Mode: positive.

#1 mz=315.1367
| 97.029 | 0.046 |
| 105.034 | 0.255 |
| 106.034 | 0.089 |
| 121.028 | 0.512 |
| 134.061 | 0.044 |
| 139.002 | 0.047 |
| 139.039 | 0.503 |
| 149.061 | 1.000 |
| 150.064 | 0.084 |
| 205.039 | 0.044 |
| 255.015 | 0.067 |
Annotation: Tentative formulas, best first: C17H19N2O4+ (score 0.12, explains 79%). Retention time: 1.3 min.

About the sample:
Source given for the study: food metagenome
MS platform: maXis
Method: dilution 1x
Material: thyme
Study: GFOP - subsets - Qemistree
Tags: food, global foodomics
